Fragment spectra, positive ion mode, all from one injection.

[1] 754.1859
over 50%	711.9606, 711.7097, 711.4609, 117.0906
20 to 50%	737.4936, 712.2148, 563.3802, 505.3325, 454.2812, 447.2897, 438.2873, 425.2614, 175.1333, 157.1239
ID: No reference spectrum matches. No formula scored well. Small ions: 157.1239 C9H17O2+. RT 672 s.

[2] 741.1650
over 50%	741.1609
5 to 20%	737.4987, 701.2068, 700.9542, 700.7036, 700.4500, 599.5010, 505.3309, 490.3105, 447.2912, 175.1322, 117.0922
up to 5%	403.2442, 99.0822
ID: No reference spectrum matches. No formula scored well. Small ions: 117.0922 C6H13O2+. RT 673 s.

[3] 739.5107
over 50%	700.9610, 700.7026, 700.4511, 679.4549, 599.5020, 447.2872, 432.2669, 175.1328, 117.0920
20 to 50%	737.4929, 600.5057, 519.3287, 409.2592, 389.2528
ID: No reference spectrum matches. No formula scored well. Small ions: 117.0920 C6H13O2+. RT 674 s.

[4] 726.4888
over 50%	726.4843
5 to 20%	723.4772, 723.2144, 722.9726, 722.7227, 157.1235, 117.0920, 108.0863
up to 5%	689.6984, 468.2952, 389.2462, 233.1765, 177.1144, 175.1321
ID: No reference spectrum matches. No formula scored well. Small ions: 157.1235 C9H17O2+, 117.0920 C6H13O2+. RT 674 s.

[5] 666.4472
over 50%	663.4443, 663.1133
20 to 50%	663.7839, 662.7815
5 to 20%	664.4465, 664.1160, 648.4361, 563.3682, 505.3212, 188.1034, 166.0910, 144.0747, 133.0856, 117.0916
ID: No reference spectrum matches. No formula scored well. Mass differences fit H2O to 648.4361. Small ions: 117.0916 C6H13O2+. RT 682 s.

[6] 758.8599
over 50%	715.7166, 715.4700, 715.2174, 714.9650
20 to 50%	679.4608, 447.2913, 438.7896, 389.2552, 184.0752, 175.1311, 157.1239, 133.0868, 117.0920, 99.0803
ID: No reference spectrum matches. No formula scored well. Small ions: 157.1239 C9H17O2+, 133.0868 C6H13O3+, 117.0920 C6H13O2+. Commonly read as 133.0868 (polyethylene glycol unit), though other structures fit. RT 688 s.

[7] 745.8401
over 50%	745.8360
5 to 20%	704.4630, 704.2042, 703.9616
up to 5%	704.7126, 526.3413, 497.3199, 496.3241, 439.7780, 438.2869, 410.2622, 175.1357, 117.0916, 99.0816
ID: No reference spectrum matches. No formula scored well. Small ions: 117.0916 C6H13O2+, 99.0816 C6H11O+. RT 690 s.

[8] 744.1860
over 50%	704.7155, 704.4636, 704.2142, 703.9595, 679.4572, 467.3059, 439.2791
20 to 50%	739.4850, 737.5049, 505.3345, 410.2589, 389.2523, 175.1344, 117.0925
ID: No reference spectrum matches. No formula scored well. Small ions: 117.0925 C6H13O2+. RT 692 s.

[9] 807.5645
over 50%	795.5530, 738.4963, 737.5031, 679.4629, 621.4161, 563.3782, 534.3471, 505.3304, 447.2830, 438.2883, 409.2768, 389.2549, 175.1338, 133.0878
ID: Tentative composition C45H80N2O8P+. Another ion of the same compound would help confirm this. RT 704 s.

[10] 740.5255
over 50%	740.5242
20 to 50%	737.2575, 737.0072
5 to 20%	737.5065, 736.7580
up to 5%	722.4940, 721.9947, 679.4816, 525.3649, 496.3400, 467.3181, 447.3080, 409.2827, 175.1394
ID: The ion is C41H75NO8P+. This scan alone may not settle the call. RT 741 s.

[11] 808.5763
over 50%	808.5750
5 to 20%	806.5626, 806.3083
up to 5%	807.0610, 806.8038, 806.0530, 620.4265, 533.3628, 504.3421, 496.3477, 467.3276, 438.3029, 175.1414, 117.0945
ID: Tentative composition C44H82NNaO8P+. What was isolated is the M+2 isotope of that ion. RT 771 s.

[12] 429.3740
over 50%	165.0921 [C10H13O2+]
5 to 20%	429.3756 [C29H49O2+ (precursor)], 219.1380 [C14H19O2+], 205.1226 [C13H17O2+], 191.1082 [C12H15O2+], 177.0928 [C11H13O2+], 175.1132 [C12H15O+], 166.0938, 164.0830, 163.1124 [C11H15O+], 149.0972 [C10H13O+], 137.0972 [C9H13O+], 135.0802 [C9H11O+]
up to 5%	247.1690
ID: Likely formula C29H48O2 ([M+H]+, ion C29H49O2+). Class: Prenol lipids. Confidence 0.73. RT 792 s.
Structure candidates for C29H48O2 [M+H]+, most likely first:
- C=C(C)CCCC(C)CCCC(C)CCCC1(C)CCc2c(C)c(O)c(C)c(C)c2O1 0.30
- C=C(C)C(CCC(C)CCCC(C)C)CCC1(C)CCc2c(C)c(O)c(C)c(C)c2O1 0.03
- not listed 0.67

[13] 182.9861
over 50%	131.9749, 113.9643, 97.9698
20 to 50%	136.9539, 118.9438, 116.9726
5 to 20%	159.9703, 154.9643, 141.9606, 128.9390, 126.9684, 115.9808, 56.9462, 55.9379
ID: Reads as inorganic or metal-containing ion. Confidence 0.80. RT 802 s.

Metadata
Source given for the study: food metagenome
Acquired on: maXis
Setting: solid material, frozen
Extract: ethanol-water (19:1)
Material: Nutritional_drink_mix_or_meal_replacement_powder_NFS
Food category: food_source_plant
Method: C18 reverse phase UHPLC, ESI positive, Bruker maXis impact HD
Study: GFOP - Food - Beverage - Data set 1
Accession: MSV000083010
